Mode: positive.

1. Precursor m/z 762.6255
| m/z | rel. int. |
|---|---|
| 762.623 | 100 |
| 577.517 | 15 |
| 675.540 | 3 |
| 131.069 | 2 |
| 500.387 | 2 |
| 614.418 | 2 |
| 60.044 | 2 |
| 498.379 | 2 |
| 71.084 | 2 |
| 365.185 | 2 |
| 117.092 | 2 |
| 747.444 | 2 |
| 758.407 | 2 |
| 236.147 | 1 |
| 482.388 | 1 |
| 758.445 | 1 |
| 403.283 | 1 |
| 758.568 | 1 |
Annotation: By mass alone: 71.084 C5H11+, 60.044 C2H6NO+. tR 540 s.

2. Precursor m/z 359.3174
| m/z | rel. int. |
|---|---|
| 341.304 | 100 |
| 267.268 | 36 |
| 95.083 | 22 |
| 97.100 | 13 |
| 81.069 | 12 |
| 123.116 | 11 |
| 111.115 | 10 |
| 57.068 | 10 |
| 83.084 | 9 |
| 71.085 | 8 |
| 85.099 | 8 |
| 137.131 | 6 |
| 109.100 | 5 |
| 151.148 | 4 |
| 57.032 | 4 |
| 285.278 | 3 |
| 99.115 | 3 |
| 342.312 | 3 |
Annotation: Likely the lipid MG 18:0 (C21H42O4, [M+H]+). Estimated probability 0.74. tR 540 s.
Annotated peaks: 341.304 C21H41O3+ loss of H2O; 151.148 C11H19+; 137.131 C10H17+; 123.116 C9H15+; 111.115 C8H15+; 109.100 C8H13+; 97.100 C7H13+; 81.069 C6H9+; 71.085 C5H11+

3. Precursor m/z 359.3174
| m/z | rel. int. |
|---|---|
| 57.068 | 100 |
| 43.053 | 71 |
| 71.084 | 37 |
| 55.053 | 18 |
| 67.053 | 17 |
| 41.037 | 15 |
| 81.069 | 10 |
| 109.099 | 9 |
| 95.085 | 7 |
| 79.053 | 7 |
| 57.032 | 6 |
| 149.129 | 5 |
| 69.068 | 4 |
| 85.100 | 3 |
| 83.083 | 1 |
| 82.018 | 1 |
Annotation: Ion formula C21H43O4+; adduct and structure open. This ion alone may not settle the call. Estimated probability 0.97. tR 540 s.
Annotated peaks: 95.085 C7H11+; 81.069 C6H9+; 71.084 C5H11+; 67.053 C5H7+; 57.032 C3H5O+; 55.053 C4H7+; 43.053 C3H7+

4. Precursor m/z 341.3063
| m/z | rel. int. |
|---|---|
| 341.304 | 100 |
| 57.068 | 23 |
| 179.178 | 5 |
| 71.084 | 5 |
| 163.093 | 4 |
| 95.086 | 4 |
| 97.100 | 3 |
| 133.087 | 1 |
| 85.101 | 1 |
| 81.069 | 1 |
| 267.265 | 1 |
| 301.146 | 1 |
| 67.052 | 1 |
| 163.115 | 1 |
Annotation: Ion formula C21H41O3+; adduct and structure open. This scan alone may not settle the call. tR 541 s.

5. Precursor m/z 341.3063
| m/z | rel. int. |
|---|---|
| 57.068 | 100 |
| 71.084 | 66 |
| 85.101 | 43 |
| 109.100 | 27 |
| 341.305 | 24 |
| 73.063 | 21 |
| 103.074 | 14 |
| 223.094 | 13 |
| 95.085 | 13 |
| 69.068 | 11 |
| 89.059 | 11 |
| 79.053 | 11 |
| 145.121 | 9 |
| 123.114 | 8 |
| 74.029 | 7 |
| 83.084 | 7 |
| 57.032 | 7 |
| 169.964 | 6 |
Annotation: Ion formula C21H41O3+; adduct and structure open. Class: Glycerolipids. This scan alone may not settle the call. Estimated probability 0.98. tR 541 s.
Annotated peaks: 341.305 C21H41O3+ precursor; 145.121 C8H17O2+; 109.100 C8H13+; 103.074 C5H11O2+; 95.085 C7H11+; 85.101 C6H13+; 71.084 C5H11+

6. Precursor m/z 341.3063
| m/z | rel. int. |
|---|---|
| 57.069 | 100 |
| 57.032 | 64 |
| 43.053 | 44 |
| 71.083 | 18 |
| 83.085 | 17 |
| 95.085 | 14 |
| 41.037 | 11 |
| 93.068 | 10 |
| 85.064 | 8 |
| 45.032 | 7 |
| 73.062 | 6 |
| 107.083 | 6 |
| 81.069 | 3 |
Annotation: Ion formula C21H41O3+; adduct and structure open. Class: Glycerolipids. This scan alone may not settle the call. Estimated probability 0.98. tR 541 s.
Annotated peaks: 95.085 C7H11+; 93.068 C7H9+; 85.064 C5H9O+; 83.085 C6H11+; 57.069 C4H9+; 45.032 C2H5O+; 43.053 C3H7+

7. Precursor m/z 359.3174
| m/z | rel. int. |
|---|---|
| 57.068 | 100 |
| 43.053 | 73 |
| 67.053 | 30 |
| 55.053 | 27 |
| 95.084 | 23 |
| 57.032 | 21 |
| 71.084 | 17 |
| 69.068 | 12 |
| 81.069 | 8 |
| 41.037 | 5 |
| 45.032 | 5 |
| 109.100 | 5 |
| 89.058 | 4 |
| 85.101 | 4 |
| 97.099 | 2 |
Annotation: Ion formula C21H43O4+; adduct and structure open. This scan alone may not settle the call. tR 542 s.

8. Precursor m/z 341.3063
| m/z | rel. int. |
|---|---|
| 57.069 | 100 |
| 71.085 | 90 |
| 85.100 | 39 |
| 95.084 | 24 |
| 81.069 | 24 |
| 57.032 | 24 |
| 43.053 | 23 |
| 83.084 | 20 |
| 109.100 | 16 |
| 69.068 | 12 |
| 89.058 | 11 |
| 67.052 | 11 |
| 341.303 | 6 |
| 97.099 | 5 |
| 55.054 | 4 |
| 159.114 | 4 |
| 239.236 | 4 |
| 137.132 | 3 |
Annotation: Ion formula C21H41O3+; adduct and structure open. Class: Glycerolipids. This scan alone may not settle the call. Estimated probability 0.98. tR 542 s.
Annotated peaks: 341.303 C21H41O3+ precursor; 239.236 C16H31O+; 109.100 C8H13+; 95.084 C7H11+; 85.100 C6H13+; 81.069 C6H9+; 71.085 C5H11+; 57.069 C4H9+; 55.054 C4H7+; 43.053 C3H7+

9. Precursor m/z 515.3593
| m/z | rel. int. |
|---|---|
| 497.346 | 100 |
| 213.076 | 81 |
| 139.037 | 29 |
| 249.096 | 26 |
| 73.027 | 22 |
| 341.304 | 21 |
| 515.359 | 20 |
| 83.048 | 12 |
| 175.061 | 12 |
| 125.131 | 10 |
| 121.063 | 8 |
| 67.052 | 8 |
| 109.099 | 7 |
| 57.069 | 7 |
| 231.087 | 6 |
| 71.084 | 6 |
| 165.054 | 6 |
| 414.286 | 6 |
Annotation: By mass alone: 125.131 C9H17+, 57.069 C4H9+. Tentative formulas, best first: C29H47N4O4+ (87% of fragment height). tR 542 s.

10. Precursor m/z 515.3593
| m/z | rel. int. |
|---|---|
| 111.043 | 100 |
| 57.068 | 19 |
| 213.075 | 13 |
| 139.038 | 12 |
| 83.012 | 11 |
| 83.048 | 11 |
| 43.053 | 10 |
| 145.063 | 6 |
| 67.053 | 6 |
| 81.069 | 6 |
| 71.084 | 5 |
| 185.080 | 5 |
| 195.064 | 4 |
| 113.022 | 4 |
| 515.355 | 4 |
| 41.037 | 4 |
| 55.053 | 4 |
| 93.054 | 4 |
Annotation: Tentative composition C28H51O8+. Estimated probability 0.55. tR 542 s.
Annotated peaks: 515.355 C28H51O8+ precursor; 213.075 C10H13O5+; 195.064 C10H11O4+; 185.080 C9H13O4+; 145.063 C10H9O+; 139.038 C7H7O3+; 113.022 C5H5O3+; 111.043 C6H7O2+; 83.048 C5H7O+; 83.012 C4H3O2+; 81.069 C6H9+; 71.084 C5H11+; 67.053 C5H7+; 43.053 C3H7+

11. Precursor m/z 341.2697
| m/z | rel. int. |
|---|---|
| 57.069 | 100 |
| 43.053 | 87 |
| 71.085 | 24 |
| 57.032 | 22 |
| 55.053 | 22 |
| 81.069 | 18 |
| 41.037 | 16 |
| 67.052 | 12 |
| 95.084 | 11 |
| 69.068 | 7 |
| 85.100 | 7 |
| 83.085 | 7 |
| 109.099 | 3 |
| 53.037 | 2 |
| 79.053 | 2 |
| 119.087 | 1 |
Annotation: Tentative composition C20H37O4+. This scan alone may not settle the call. Estimated probability 0.78. tR 544 s.
Annotated peaks: 85.100 C6H13+; 83.085 C6H11+; 81.069 C6H9+; 71.085 C5H11+; 57.069 C4H9+; 43.053 C3H7+

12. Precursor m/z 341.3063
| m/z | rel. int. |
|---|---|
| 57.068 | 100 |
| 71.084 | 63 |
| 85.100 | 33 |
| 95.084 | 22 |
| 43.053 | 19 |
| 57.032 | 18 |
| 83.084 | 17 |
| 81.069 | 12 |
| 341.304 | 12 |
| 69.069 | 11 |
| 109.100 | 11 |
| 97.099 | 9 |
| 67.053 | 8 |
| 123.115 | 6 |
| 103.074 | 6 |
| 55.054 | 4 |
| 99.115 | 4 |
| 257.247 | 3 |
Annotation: Ion formula C21H41O3+; adduct and structure open. Class: Glycerolipids. Estimated probability 1.00. tR 544 s.
Annotated peaks: 341.304 C21H41O3+ precursor; 123.115 C9H15+; 109.100 C8H13+; 103.074 C5H11O2+; 95.084 C7H11+; 85.100 C6H13+; 83.084 C6H11+; 81.069 C6H9+; 71.084 C5H11+; 69.069 C5H9+; 57.032 C3H5O+; 43.053 C3H7+

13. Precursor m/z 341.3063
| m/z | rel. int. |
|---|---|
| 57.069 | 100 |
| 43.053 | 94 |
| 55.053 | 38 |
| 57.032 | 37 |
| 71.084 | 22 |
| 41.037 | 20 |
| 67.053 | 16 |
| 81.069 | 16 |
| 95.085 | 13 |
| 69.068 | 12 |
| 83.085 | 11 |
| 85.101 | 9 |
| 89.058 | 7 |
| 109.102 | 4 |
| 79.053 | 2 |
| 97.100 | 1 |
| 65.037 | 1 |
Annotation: Ion formula C21H41O3+; adduct and structure open. This scan alone may not settle the call. Estimated probability 0.98. tR 544 s.
Annotated peaks: 95.085 C7H11+; 85.101 C6H13+; 83.085 C6H11+; 81.069 C6H9+; 71.084 C5H11+; 57.069 C4H9+; 57.032 C3H5O+; 55.053 C4H7+; 43.053 C3H7+

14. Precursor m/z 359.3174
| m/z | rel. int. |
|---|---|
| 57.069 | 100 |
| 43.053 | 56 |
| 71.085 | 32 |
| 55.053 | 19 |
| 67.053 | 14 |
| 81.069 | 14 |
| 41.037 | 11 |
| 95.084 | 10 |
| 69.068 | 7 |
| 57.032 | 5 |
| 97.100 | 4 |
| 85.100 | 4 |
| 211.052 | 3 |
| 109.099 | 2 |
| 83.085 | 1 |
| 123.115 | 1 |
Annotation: Ion formula C21H43O4+; adduct and structure open. Class: Glycerolipids. This scan alone may not settle the call. Estimated probability 0.98. tR 545 s.
Annotated peaks: 97.100 C7H13+; 95.084 C7H11+; 81.069 C6H9+; 71.085 C5H11+; 67.053 C5H7+; 57.069 C4H9+; 55.053 C4H7+; 43.053 C3H7+

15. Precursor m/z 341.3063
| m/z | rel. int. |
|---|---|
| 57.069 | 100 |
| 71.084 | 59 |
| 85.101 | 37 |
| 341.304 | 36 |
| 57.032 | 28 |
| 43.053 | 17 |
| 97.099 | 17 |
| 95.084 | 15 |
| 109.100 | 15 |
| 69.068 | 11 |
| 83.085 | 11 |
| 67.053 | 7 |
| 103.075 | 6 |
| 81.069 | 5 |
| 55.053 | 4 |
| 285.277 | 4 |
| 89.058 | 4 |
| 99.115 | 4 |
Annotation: Likely the lipid MG 18:0 (C21H42O4, [M+H-H2O]+). Estimated probability 0.81. tR 546 s.
Annotated peaks: 341.304 C21H41O3+ precursor; 285.277 C18H37O2+ loss of C3H4O; 109.100 C8H13+; 103.075 C5H11O2+; 95.084 C7H11+; 85.101 C6H13+; 83.085 C6H11+; 81.069 C6H9+; 71.084 C5H11+; 57.069 C4H9+; 57.032 C3H5O+; 55.053 C4H7+; 43.053 C3H7+

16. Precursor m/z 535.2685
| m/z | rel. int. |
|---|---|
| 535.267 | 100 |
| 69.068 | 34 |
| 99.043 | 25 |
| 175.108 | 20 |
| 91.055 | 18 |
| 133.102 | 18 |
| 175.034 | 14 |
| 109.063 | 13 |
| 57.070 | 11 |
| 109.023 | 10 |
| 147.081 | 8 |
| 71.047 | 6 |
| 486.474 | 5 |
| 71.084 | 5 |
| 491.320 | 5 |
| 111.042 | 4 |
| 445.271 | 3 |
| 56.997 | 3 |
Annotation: By mass alone: 57.070 C4H9+, 56.997 C2HO2+. tR 547 s.

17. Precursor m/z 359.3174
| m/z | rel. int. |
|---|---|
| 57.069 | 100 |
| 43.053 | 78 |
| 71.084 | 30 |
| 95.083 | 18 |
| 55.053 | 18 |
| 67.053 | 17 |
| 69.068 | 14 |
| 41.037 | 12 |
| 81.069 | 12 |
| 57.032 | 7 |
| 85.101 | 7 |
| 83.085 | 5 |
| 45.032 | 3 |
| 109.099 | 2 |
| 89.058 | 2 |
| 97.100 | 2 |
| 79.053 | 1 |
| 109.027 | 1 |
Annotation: Ion formula C21H43O4+; adduct and structure open. This scan alone may not settle the call. Estimated probability 0.98. tR 547 s.
Annotated peaks: 85.101 C6H13+; 83.085 C6H11+; 81.069 C6H9+; 71.084 C5H11+; 57.069 C4H9+; 57.032 C3H5O+; 43.053 C3H7+

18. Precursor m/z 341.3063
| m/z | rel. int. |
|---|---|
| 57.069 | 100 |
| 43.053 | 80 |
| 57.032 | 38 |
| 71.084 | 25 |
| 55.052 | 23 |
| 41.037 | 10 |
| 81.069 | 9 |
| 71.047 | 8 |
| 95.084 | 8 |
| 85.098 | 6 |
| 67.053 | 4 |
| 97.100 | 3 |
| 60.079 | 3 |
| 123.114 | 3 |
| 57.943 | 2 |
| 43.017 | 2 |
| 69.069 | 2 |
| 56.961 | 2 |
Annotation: Ion formula C21H41O3+; adduct and structure open. This scan alone may not settle the call. Estimated probability 0.98. tR 548 s.
Annotated peaks: 95.084 C7H11+; 81.069 C6H9+; 71.084 C5H11+; 67.053 C5H7+; 57.069 C4H9+; 57.032 C3H5O+; 43.053 C3H7+

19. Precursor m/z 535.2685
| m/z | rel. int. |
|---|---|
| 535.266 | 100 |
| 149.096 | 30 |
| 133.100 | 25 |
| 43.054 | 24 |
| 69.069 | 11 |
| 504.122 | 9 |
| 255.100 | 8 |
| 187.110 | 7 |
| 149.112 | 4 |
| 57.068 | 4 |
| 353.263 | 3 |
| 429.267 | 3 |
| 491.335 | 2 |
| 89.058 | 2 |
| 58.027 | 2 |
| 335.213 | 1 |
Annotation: Tentative composition C30H40NaO7+. This scan alone may not settle the call. Estimated probability 0.79. tR 550 s.
Annotated peaks: 535.266 C30H40NaO7+ precursor; 255.100 C16H15O3+; 187.110 C13H15O+; 149.096 C10H13O+; 133.100 C10H13+; 69.069 C5H9+; 43.054 C3H7+
Candidates for C30H40O7 [M+Na]+, with the chance of each: CC(=O)OC1C2C(C)(C)C(=O)C=CC2(C)C2CCC3(C)C(=CCC3C3COC(=O)C3)C2(C)C1OC(C)=O 15%; CC(=CC(O)CC(C)C1CC(=O)C2(C)C3=C(C(=O)CC12C)C1(C)CCC(=O)C(C)(C)C1CC3=O)C(=O)O 4%; CCCC=CC=CC=CC(=O)OC12CC(C)C34C=C(C)C(O)C3(O)C(O)C(CO)=CC(C4=O)C1C2(C)C 4%; something else 77%

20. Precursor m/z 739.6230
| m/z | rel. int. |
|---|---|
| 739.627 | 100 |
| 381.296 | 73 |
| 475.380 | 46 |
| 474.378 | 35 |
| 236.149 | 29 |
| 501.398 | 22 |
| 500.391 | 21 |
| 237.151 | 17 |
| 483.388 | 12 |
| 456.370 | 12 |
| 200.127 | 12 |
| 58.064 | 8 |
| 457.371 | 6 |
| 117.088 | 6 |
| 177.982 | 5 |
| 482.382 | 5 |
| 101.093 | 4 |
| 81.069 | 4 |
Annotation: By mass alone: 81.069 C6H9+, 58.064 C3H8N+. tR 550 s.

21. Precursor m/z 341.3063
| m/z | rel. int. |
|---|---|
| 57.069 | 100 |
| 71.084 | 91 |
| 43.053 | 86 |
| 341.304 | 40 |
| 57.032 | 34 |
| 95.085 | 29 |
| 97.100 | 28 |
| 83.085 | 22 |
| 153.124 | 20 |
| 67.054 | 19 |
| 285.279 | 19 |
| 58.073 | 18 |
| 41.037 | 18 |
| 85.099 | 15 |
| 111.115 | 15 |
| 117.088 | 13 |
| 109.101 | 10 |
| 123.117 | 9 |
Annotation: Likely formula C21H40O3 ([M+H]+, ion C21H41O3+). Estimated probability 0.71. tR 551 s.
Annotated peaks: 341.304 C21H41O3+ precursor; 111.115 C8H15+; 109.101 C8H13+; 97.100 C7H13+; 95.085 C7H11+; 83.085 C6H11+; 71.084 C5H11+; 67.054 C5H7+; 57.069 C4H9+; 43.053 C3H7+
Candidates for C21H40O3 [M+H]+, with the chance of each: Glycidyl stearate, CCCCCCCCCCCCCCCCCC(=O)OCC1CO1 33%; oxiran-2-ylmethyl 16-methylheptadecanoate, CC(C)CCCCCCCCCCCCCCC(=O)OCC1CO1 4%; oxiran-2-ylmethyl 2-octyldecanoate, CCCCCCCCC(CCCCCCCC)C(=O)OCC1CO1 4%; something else 59%

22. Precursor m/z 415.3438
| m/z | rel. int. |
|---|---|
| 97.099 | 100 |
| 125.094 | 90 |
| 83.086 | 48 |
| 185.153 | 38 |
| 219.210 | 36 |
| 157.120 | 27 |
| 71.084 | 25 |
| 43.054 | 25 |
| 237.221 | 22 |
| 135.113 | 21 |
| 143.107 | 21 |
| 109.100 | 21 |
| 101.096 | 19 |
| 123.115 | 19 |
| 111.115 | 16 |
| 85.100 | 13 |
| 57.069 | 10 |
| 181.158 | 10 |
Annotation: Tentative composition C24H47O5+. Estimated probability 0.55. tR 559 s.
Annotated peaks: 237.221 C16H29O+; 219.210 C16H27+; 185.153 C11H21O2+; 181.158 C12H21O+; 157.120 C9H17O2+; 123.115 C9H15+; 111.115 C8H15+; 109.100 C8H13+; 101.096 C6H13O+; 85.100 C6H13+; 83.086 C6H11+; 71.084 C5H11+; 57.069 C4H9+; 43.054 C3H7+

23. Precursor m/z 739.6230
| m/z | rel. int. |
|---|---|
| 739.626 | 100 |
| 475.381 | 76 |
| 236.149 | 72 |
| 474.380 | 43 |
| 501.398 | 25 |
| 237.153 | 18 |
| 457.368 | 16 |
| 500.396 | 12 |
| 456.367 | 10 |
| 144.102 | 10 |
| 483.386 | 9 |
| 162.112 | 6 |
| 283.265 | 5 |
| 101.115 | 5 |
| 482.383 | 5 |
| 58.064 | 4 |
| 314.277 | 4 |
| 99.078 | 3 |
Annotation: By mass alone: 162.112 C7H16NO3+, 58.064 C3H8N+. tR 564 s.

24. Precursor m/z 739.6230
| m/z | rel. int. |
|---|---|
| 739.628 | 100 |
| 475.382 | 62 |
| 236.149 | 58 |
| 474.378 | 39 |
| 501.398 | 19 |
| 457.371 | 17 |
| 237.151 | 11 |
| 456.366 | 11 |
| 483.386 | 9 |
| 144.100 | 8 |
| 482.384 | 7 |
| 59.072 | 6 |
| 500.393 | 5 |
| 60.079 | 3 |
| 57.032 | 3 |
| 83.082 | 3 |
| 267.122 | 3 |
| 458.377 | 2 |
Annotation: Tentative formulas, best first: C43H83N2O7+ (81% of fragment height). tR 565 s.

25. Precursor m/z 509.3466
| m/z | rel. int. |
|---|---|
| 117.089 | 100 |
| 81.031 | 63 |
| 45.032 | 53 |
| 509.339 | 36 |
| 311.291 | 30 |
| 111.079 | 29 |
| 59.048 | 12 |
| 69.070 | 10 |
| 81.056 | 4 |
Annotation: By mass alone: 69.070 C5H9+, 59.048 C3H7O+. tR 570 s.

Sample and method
Source: Aspergillus christenseniae
Acquired on: 6545 Q-TOF LC/MS
Setting: agar plate screening
Strain: IBT 22043
Medium: malt extract autolysate agar
Project: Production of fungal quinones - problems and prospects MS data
